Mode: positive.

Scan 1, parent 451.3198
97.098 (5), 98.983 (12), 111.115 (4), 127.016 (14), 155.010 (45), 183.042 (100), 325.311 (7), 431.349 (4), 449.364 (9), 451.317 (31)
Tentative formulas, best first: C28H44NaO3+ 0.08. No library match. It comes off at 678 s.

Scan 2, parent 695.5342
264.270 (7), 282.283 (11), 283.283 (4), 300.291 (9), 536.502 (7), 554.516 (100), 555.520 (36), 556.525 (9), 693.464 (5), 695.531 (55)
Tentatively the lipid PE 31:0 (C36H72NO8P, [M+NH4]+). A better scan would help confirm this. It comes off at 679 s.
Peaks:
  695.531: C36H76N2O8P+ (precursor)
  554.516: C34H68NO4+ (loss of C2H8NO4P)
  536.502: C34H66NO3+ (loss of C2H10NO5P)
  300.291: C18H38NO2+
  264.270: C18H34N+

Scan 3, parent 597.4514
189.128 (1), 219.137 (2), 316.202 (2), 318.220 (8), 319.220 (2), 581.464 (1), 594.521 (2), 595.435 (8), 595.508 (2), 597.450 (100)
Tentative composition C38H61O5+. A better scan would help confirm this. It comes off at 681 s.

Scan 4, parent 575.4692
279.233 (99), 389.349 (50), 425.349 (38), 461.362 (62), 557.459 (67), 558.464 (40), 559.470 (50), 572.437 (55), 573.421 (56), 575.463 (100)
Tentative composition C36H63O5+. It comes off at 682 s.

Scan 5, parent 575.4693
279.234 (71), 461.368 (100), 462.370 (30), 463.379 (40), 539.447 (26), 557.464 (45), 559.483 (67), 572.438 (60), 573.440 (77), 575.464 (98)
Tentative composition C36H63O5+. It comes off at 683 s.

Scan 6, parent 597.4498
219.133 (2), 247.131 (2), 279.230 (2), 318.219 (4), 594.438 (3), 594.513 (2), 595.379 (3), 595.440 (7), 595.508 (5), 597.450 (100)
Tentative composition C38H61O5+. A better scan would help confirm this. It comes off at 683 s.

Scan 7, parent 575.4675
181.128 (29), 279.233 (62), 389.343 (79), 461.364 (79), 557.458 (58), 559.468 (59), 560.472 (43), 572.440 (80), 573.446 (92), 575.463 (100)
Tentative composition C36H63O5+. It comes off at 684 s.

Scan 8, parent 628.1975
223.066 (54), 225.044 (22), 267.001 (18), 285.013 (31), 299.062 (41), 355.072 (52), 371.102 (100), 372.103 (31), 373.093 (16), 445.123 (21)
Likely siloxane background ion. It comes off at 686 s.

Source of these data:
Organism or sample type: Mus musculus
Mass spectrometer: maXis
Study design: Fecal metabolomics of mice on high-fat or normal chow diet across NAFLD, NASH and HCC models, including knockouts of immune genes (Iga, Cd8a, Rag1) and antibiotic treatment. The design compares immune-deficient mice with wild-type controls and diets.
Antibiotics: none
Strain: C57Bl/6
Genotype: Iga knockout
Material: feces
Method: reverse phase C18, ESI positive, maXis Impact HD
Extract: ethanol-water (9:1)
Time: 11 months
Health: obese no IgA
Treatment: high-fat diet
Project: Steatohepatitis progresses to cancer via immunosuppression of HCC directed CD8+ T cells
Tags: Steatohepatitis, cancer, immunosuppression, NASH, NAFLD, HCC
